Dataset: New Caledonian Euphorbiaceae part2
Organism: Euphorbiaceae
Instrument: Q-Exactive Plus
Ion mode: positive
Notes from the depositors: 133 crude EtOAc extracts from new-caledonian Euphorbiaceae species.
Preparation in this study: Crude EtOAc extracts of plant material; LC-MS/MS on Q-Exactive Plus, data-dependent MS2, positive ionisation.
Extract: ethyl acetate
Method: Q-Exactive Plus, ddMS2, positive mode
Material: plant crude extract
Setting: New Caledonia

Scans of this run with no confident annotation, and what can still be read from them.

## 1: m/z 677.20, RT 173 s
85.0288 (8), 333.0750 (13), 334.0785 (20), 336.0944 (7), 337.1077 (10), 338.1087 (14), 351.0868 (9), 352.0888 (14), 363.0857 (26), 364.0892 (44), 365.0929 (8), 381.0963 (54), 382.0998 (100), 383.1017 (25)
Fragments with one fitting formula: 85.0288 C4H5O2+. Formula: undetermined. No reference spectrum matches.

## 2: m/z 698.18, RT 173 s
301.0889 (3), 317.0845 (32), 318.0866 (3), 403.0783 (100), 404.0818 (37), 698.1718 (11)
Likely formula C32H34O16 ([M+Na]+, ion C32H34NaO16+). What was isolated is the M+1 isotope of that ion. Estimated probability 0.71.

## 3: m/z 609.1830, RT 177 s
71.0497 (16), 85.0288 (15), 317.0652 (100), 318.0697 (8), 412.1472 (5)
Fragments with one fitting formula: 85.0288 C4H5O2+, 71.0497 C4H7O+. Formula: undetermined. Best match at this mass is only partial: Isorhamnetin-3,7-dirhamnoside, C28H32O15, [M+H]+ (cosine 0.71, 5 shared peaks).

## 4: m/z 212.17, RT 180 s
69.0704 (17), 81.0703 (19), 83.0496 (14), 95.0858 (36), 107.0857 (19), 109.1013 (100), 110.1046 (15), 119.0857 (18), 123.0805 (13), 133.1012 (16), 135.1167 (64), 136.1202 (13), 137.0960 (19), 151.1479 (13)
Formula: undetermined. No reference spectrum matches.

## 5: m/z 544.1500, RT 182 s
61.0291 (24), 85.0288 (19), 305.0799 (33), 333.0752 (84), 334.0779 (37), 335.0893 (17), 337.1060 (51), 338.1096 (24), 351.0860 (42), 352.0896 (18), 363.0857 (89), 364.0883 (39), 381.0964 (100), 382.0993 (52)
Fragments with one fitting formula: 85.0288 C4H5O2+. Formula: undetermined. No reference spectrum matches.

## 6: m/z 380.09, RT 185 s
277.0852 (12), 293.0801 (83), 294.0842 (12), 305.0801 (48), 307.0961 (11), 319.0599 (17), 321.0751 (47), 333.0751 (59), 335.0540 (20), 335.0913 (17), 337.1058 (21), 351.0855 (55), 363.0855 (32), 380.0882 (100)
Reads as metal adduct ion. Estimated probability 0.62.

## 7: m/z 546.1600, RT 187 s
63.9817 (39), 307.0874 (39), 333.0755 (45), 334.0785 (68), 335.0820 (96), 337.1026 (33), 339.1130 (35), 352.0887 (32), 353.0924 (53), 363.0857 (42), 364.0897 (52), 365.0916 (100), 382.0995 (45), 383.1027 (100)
Formula: undetermined. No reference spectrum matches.

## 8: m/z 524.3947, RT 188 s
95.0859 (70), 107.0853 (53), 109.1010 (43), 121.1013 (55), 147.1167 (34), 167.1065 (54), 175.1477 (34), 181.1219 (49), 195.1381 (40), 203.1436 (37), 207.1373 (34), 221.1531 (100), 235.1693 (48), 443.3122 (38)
Fragments with one fitting formula: 147.1167 C11H15+, 109.1010 C8H13+, 107.0853 C8H11+, 95.0859 C7H11+. Formula: undetermined. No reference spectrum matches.
